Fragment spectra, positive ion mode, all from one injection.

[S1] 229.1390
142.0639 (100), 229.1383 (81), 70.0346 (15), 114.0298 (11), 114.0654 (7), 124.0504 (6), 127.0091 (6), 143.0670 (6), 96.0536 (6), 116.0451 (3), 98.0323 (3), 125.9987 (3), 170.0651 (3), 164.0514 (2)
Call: By mass alone: 124.0504 C5H6N3O+, 114.0654 C4H8N3O+. Elutes at 27 s.

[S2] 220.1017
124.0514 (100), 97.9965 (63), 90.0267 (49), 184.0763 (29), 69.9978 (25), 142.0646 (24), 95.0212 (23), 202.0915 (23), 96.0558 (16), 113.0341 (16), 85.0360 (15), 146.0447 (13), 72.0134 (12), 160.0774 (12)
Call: Mass differences fit H2O to 202.0915. By mass alone: 113.0341 C4H5N2O2+. Elutes at 41 s.

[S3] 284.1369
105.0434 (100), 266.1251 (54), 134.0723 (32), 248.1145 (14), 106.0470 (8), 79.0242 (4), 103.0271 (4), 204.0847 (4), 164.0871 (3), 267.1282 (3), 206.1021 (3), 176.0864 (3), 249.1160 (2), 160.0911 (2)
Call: Mass differences fit H2O to 266.1251, 2 H2O to 248.1145. Elutes at 49 s.

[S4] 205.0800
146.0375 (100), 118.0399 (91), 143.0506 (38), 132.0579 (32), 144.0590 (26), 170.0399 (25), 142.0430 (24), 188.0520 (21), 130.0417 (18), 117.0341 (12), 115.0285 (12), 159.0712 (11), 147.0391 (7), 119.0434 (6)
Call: Mass differences fit NH3 to 188.0520. Elutes at 57 s.

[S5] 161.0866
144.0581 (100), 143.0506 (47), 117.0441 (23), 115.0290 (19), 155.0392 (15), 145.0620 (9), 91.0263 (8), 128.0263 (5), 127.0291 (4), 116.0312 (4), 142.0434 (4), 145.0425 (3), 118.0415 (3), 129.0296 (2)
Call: Reads as calcium adduct ion (CaC6H17O2+). Elutes at 74 s.

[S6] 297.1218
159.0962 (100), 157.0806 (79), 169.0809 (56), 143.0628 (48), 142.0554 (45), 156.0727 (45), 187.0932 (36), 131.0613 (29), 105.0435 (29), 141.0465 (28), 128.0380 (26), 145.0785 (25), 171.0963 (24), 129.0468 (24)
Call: Best ion formula, uncertain: C15H18N2NaO3+. This ion alone may not settle the call. Some main peaks are unassigned, so the spectrum may be mixed. Elutes at 145 s.

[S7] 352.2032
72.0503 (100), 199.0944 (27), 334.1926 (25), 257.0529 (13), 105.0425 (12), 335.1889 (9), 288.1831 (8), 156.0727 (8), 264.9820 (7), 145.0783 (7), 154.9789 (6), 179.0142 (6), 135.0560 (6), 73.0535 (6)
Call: Best ion formula, uncertain: C21H26N3O2+. This ion alone may not settle the call. Some main peaks are unassigned, so the spectrum may be mixed. Elutes at 198 s.

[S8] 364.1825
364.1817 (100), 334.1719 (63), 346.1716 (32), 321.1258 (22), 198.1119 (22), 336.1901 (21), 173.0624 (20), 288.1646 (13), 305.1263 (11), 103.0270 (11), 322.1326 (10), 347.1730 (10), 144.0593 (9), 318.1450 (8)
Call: Mass differences fit H2O to 346.1716, CH2O to 334.1719. Elutes at 241 s.

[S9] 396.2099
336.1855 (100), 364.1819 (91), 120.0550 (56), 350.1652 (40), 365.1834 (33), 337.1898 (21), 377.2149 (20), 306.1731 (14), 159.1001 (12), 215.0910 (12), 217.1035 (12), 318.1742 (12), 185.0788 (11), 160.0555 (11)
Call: Mass differences fit CH4O to 364.1819. By mass alone: 120.0550 C6H6N3+. Elutes at 245 s.

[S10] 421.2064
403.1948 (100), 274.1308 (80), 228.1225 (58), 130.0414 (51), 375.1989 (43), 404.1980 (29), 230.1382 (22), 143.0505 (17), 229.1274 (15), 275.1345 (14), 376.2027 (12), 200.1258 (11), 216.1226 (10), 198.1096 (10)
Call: Formula candidates: C21H27F2N4O3+, score 0.30. Mass differences fit H2O to 403.1948, CH2O2 to 375.1989. Elutes at 246 s.

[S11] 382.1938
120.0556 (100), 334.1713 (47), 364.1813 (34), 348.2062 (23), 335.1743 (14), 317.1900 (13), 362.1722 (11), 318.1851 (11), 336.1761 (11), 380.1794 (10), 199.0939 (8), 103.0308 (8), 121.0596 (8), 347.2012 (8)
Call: Formula candidates: C22H25FN3O2+, score 0.25. Mass differences fit H2O to 364.1813, H2S to 348.2062. Elutes at 247 s.

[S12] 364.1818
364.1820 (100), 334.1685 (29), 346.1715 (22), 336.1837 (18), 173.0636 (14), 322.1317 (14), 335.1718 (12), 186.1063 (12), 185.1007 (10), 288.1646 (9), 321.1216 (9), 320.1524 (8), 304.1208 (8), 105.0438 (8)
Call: Mass differences fit H2O to 346.1715. Elutes at 247 s.

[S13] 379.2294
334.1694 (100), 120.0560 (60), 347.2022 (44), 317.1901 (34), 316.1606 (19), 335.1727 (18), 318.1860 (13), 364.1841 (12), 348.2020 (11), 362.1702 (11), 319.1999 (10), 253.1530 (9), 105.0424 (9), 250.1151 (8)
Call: Mass differences fit CH4O to 347.2022, C2H7N to 334.1694. Elutes at 247 s.

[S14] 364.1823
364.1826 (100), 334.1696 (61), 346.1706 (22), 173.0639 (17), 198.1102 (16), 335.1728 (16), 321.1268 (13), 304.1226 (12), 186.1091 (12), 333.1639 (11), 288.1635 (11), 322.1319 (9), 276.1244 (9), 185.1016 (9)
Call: Mass differences fit H2O to 346.1706, CH2O to 334.1696. Elutes at 249 s.

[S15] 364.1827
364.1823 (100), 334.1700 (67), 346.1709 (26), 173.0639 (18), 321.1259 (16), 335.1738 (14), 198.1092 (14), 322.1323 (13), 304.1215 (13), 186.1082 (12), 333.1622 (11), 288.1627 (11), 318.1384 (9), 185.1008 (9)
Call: Mass differences fit H2O to 346.1709, CH2O to 334.1700. Elutes at 251 s.

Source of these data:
Sample origin: Schizophyllum commune
Instrument: impact HD
Run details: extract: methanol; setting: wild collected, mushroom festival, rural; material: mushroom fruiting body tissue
Project: Mount Pisgah Mushrooms 2019 Samples
Tags: Mushrooms, Mount Pisgah
